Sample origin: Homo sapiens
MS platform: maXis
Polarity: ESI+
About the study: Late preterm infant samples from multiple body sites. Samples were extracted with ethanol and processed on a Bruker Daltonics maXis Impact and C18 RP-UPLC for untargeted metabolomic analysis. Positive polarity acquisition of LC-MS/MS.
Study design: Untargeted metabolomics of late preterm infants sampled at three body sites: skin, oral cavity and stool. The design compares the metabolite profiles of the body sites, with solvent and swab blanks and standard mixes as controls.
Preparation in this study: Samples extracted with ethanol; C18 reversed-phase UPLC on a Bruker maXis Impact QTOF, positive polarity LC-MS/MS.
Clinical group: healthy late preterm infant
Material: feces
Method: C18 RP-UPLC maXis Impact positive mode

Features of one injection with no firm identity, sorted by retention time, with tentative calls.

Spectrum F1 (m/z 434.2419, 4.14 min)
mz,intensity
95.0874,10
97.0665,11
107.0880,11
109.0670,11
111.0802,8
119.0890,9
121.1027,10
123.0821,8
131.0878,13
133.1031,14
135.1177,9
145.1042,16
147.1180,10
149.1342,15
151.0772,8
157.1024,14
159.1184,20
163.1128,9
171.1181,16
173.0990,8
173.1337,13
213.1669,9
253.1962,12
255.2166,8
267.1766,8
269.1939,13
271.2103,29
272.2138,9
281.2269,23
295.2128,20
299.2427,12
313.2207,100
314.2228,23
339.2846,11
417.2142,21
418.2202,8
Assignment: Losses from the precursor: NH3 to 417.2142. Low-mass fragments fit 149.1342 C11H17+, 121.1027 C9H13+, 109.0670 C7H9O+, 95.0874 C7H11+. No confident formula. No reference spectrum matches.

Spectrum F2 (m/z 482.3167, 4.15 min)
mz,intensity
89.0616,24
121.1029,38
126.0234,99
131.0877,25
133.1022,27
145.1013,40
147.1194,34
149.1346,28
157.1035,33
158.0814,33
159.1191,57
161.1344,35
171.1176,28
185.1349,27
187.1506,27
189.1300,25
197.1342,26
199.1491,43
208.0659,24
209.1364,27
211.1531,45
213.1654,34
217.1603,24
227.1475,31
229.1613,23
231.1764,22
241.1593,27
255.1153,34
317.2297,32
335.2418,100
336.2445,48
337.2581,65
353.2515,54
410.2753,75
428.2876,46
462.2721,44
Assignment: Ion formula probably C26H44NO7+. Another ion of the same compound would help confirm this. Estimated probability 0.53.
Peak formulas, by exact mass: 410.2753 C26H36NO3+ loss of H8O4 | 317.2297 C24H29+ | 255.1153 C20H15+ | 241.1593 C17H21O+ | 231.1764 C16H23O+ | 229.1613 C16H21O+ | 217.1603 C15H21O+ | 213.1654 C16H21+ | 199.1491 C15H19+ | 197.1342 C15H17+ | 189.1300 C13H17O+ | 187.1506 C14H19+ | 185.1349 C14H17+ | 171.1176 C13H15+ | 161.1344 C12H17+ | 159.1191 C12H15+ | 158.0814 C7H12NO3+ | 157.1035 C12H13+ | 149.1346 C11H17+ | 147.1194 C11H15+ | 145.1013 C11H13+ | 133.1022 C10H13+ | 131.0877 C10H11+ | 121.1029 C9H13+

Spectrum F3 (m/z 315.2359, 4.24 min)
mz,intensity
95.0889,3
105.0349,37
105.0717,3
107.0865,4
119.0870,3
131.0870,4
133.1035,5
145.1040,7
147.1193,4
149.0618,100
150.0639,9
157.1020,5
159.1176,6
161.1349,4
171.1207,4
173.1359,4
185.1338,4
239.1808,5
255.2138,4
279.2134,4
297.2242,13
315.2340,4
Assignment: Ion formula probably C21H31O2+. Estimated probability 0.71.
Peak formulas, by exact mass: 315.2340 C21H31O2+ (precursor) | 297.2242 C21H29O+ loss of H2O | 279.2134 C21H27+ loss of 2 H2O | 255.2138 C19H27+ loss of C2H4O2 | 239.1808 C18H23+ loss of C3H8O2 | 159.1176 C12H15+ | 157.1020 C12H13+ | 149.0618 C9H9O2+ | 147.1193 C11H15+ | 133.1035 C10H13+ | 131.0870 C10H11+ | 105.0349 C7H5O+

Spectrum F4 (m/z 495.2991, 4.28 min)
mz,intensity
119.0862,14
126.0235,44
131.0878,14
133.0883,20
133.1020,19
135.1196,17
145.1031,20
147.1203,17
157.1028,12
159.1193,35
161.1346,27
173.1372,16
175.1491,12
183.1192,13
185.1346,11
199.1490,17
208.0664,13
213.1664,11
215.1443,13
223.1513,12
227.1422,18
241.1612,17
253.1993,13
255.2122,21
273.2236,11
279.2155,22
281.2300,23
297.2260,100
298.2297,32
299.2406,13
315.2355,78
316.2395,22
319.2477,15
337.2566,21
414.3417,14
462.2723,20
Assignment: Losses from the precursor: C6H12O6 to 315.2355. No confident formula. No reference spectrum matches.

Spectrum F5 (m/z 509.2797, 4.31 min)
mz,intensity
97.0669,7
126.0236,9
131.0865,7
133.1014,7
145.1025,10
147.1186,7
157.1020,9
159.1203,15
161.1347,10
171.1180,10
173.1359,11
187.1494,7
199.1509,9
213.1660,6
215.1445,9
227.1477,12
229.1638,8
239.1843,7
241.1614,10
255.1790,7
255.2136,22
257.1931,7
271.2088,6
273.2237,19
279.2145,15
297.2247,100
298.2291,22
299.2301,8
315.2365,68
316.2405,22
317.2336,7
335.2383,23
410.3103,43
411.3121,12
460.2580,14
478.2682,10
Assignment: The ion is C27H41O9+. A better scan would help confirm this. Estimated probability 0.93.
Peak formulas, by exact mass: 335.2383 C24H31O+ | 317.2336 C17H33O5+ | 315.2365 C21H31O2+ | 297.2247 C21H29O+ | 279.2145 C21H27+ | 273.2237 C19H29O+ | 271.2088 C19H27O+ | 257.1931 C18H25O+ | 255.2136 C19H27+ | 241.1614 C17H21O+ | 215.1445 C15H19O+ | 213.1660 C16H21+ | 199.1509 C15H19+ | 187.1494 C14H19+ | 171.1180 C13H15+ | 161.1347 C12H17+ | 157.1020 C12H13+ | 147.1186 C11H15+ | 145.1025 C11H13+ | 133.1014 C10H13+ | 131.0865 C10H11+ | 97.0669 C6H9O+

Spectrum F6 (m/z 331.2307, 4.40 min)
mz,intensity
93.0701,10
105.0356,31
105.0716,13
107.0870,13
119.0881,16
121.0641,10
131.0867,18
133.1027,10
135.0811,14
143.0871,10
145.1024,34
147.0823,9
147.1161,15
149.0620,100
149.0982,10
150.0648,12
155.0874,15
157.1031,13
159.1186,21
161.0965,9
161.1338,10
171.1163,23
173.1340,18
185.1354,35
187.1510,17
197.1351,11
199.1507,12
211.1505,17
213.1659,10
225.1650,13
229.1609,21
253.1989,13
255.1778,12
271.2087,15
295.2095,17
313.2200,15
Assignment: The ion is C21H31O3+. A better scan would help confirm this. Estimated probability 0.91.
Peak formulas, by exact mass: 313.2200 C21H29O2+ loss of H2O | 295.2095 C21H27O+ loss of 2 H2O | 271.2087 C19H27O+ loss of C2H4O2 | 255.1778 C18H23O+ loss of C3H8O2 | 253.1989 C19H25+ loss of C2H6O3 | 229.1609 C16H21O+ | 225.1650 C17H21+ | 213.1659 C16H21+ | 211.1505 C16H19+ | 199.1507 C15H19+ | 197.1351 C15H17+ | 187.1510 C14H19+ | 185.1354 C14H17+ | 173.1340 C13H17+ | 171.1163 C13H15+ | 161.1338 C12H17+ | 161.0965 C11H13O+ | 159.1186 C12H15+ | 157.1031 C12H13+ | 155.0874 C12H11+ | 149.0982 C10H13O+ | 149.0620 C9H9O2+ | 147.1161 C11H15+ | 147.0823 C10H11O+ | 145.1024 C11H13+ | 143.0871 C11H11+ | 135.0811 C9H11O+ | 133.1027 C10H13+ | 131.0867 C10H11+ | 121.0641 C8H9O+ | 119.0881 C9H11+ | 107.0870 C8H11+ | 105.0716 C8H9+ | 105.0356 C7H5O+ | 93.0701 C7H9+

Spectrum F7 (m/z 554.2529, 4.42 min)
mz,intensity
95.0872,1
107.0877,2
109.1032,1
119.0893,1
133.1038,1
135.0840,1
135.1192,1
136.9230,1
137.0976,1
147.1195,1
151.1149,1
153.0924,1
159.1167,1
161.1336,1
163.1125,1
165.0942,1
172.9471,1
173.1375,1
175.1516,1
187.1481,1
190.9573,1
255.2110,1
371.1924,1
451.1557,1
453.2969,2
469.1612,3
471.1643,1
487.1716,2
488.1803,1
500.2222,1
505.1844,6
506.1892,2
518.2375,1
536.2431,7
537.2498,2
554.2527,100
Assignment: Losses from the precursor: H2O to 536.2431, 3 H2O to 500.2222. Low-mass fragments fit 135.1192 C10H15+, 109.1032 C8H13+, 107.0877 C8H11+, 95.0872 C7H11+. No confident formula. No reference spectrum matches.

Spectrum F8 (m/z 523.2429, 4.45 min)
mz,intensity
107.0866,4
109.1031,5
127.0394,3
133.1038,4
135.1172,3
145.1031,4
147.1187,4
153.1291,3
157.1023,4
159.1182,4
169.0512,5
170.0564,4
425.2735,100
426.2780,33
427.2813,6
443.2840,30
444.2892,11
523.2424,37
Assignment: Low-mass fragments fit 109.1031 C8H13+. Candidate ion formulas, none certain: C27H41O6P2+ (94% of fragment height). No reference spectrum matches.

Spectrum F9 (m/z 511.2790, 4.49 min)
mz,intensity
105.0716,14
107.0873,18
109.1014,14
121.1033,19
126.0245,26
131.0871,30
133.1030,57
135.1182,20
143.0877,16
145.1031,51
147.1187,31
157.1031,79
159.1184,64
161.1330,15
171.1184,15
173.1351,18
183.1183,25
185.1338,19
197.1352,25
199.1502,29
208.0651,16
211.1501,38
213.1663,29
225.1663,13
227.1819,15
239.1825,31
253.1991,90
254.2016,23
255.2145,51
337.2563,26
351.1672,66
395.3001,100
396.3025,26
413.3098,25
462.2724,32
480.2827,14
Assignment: Ion formula probably C27H43O7S+. A better scan would help confirm this. Estimated probability 0.75.
Peak formulas, by exact mass: 413.3098 C27H41O3+ loss of H2O4S | 395.3001 C24H43O2S+ | 351.1672 C19H27O4S+ | 185.1338 C14H17+ | 183.1183 C14H15+ | 171.1184 C13H15+ | 161.1330 C12H17+ | 159.1184 C12H15+ | 157.1031 C12H13+ | 147.1187 C11H15+ | 145.1031 C11H13+ | 143.0877 C11H11+ | 135.1182 C10H15+ | 133.1030 C10H13+ | 131.0871 C10H11+ | 121.1033 C9H13+ | 109.1014 C8H13+ | 107.0873 C8H11+ | 105.0716 C8H9+

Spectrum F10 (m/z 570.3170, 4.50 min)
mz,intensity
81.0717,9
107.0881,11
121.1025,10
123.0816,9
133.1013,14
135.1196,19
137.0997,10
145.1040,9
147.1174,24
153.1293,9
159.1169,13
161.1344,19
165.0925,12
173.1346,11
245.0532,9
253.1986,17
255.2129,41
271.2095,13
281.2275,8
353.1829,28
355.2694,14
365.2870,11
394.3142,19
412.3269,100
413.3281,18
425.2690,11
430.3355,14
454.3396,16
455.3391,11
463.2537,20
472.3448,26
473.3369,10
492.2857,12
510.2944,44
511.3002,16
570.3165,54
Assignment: Losses from the precursor: C2H4O2 to 510.2944. Low-mass fragments fit 121.1025 C9H13+, 81.0717 C6H9+. Candidate ion formulas, none certain: C27H50NNaO8P+ (100% of fragment height). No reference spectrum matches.

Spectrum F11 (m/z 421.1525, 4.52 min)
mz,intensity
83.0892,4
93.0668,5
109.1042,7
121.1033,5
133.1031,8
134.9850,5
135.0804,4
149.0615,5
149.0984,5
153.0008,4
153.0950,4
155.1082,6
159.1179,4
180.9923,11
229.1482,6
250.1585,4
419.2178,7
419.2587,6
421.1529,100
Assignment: Ion formula probably C19H26NaO9+. A better scan would help confirm this. Estimated probability 0.73.
Peak formulas, by exact mass: 421.1529 C19H26NaO9+ (precursor) | 159.1179 C12H15+ | 155.1082 C9H15O2+ | 149.0984 C10H13O+ | 149.0615 C9H9O2+ | 133.1031 C10H13+ | 121.1033 C9H13+

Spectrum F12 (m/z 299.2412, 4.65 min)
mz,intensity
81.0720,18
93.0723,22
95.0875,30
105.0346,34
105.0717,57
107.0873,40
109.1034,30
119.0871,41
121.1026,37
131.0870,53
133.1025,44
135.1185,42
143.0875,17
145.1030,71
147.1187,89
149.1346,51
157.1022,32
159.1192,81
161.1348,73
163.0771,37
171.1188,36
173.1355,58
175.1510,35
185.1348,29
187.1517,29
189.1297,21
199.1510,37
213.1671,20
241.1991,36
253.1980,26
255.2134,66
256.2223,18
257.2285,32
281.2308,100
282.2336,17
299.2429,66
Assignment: Losses from the precursor: H2O to 281.2308, C2H2O to 257.2285, C2H6O to 253.1980. Candidate ion formulas, none certain: C21H31O+ (96% of fragment height); C18H35OS+ (92% of fragment height). Under C21H31O+: fragment formulas: 281.2308 C21H29+, 257.2285 C19H29+, 255.2134 C19H27+, 253.1980 C19H25+, 241.1991 C18H25+, 213.1671 C16H21+, 199.1510 C15H19+, 189.1297 C13H17O+, 185.1348 C14H17+, 175.1510 C13H19+, 173.1355 C13H17+, 171.1188 C13H15+, 161.1348 C12H17+, 159.1192 C12H15+, 157.1022 C12H13+, 149.1346 C11H17+, 147.1187 C11H15+, 145.1030 C11H13+, 143.0875 C11H11+, 135.1185 C10H15+, 133.1025 C10H13+, 131.0870 C10H11+, 121.1026 C9H13+, 119.0871 C9H11+, 109.1034 C8H13+, 107.0873 C8H11+, 105.0717 C8H9+, 105.0346 C7H5O+, 95.0875 C7H11+, 93.0723 C7H9+, 81.0720 C6H9+. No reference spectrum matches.

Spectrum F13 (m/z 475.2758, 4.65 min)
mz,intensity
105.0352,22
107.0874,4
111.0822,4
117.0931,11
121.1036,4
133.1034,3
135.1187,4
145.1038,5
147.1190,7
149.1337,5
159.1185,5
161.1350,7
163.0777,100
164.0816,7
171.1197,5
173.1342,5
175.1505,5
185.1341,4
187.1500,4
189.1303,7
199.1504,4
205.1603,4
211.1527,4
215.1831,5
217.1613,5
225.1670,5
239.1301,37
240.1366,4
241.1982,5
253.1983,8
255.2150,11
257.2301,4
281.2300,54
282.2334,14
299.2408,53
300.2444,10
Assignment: Losses from the precursor: C6H8O6 to 299.2408. Candidate ion formulas, none certain: C24H43O7S+ (96% of fragment height). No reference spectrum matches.

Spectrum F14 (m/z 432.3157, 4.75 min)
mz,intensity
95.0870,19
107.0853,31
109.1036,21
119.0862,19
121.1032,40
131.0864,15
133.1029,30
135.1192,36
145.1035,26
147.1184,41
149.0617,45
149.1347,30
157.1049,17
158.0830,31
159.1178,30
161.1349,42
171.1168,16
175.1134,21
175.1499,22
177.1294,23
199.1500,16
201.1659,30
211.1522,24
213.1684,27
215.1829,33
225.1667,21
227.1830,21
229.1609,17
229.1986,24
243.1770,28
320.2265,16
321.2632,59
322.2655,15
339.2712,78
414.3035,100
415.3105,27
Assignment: [M+H-H2O]+ of C26H43NO5, probably glycodeoxycholic acid, CC(CCC(=O)NCC(=O)O)C1CCC2C3CCC4CC(O)CCC4(C)C3CC(O)C12C. Class: Steroids and steroid derivatives. Estimated probability 0.73.
Ranked candidates for C26H43NO5 [M+H-H2O]+: 73% glycodeoxycholic acid, CC(CCC(=O)NCC(=O)O)C1CCC2C3CCC4CC(O)CCC4(C)C3CC(O)C12C | 27% something else
Peak formulas, by exact mass: 414.3035 C26H40NO3+ loss of H2O | 339.2712 C24H35O+ loss of C2H7NO3 | 321.2632 C24H33+ | 320.2265 C19H30NO3+ | 243.1770 C17H23O+ | 229.1986 C17H25+ | 229.1609 C16H21O+ | 227.1830 C17H23+ | 225.1667 C17H21+ | 215.1829 C16H23+ | 201.1659 C15H21+ | 199.1500 C15H19+ | 177.1294 C12H17O+ | 175.1499 C13H19+ | 175.1134 C12H15O+ | 171.1168 C13H15+ | 161.1349 C12H17+ | 159.1178 C12H15+ | 158.0830 C7H12NO3+ (piece *C(C)CCC(=O)NCC(=O)O) | 149.1347 C11H17+ | 149.0617 C9H9O2+ | 147.1184 C11H15+ | 145.1035 C11H13+ | 135.1192 C10H15+ | 133.1029 C10H13+ | 131.0864 C10H11+ | 121.1032 C9H13+ | 119.0862 C9H11+ | 109.1036 C8H13+ | 107.0853 C8H11+ | 95.0870 C7H11+

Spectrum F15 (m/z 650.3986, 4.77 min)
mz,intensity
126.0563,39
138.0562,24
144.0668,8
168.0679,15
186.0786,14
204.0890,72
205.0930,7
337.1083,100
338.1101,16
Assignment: Ion formula probably C35H56NO10+. Estimated probability 0.67.
Peak formulas, by exact mass: 337.1083 C20H17O5+ | 204.0890 C8H14NO5+ | 186.0786 C8H12NO4+ | 168.0679 C8H10NO3+ | 144.0668 C6H10NO3+ | 138.0562 C7H8NO2+ | 126.0563 C6H8NO2+

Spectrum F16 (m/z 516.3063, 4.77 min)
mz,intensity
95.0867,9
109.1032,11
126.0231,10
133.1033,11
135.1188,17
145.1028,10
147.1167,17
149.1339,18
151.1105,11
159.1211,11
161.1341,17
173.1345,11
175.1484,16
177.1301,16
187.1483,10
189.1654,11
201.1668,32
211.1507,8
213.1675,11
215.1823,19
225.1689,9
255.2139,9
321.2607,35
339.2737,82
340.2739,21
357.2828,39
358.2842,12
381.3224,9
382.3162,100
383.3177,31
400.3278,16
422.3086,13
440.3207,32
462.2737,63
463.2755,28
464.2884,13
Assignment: Ion formula probably C26H46NO7S+. Another ion of the same compound would help confirm this. Estimated probability 0.53.
Peak formulas, by exact mass: 462.2737 C26H40NO4S+ loss of 3 H2O | 400.3278 C23H46NO2S+ | 382.3162 C23H44NOS+ | 381.3224 C24H45OS+ | 225.1689 C14H25S+ | 213.1675 C13H25S+ | 189.1654 C14H21+ | 187.1483 C14H19+ | 175.1484 C13H19+ | 173.1345 C13H17+ | 161.1341 C12H17+ | 159.1211 C9H19S+ | 149.1339 C11H17+ | 147.1167 C11H15+ | 145.1028 C11H13+ | 135.1188 C10H15+ | 133.1033 C10H13+ | 126.0231 C2H8NO3S+ | 109.1032 C8H13+ | 95.0867 C7H11+
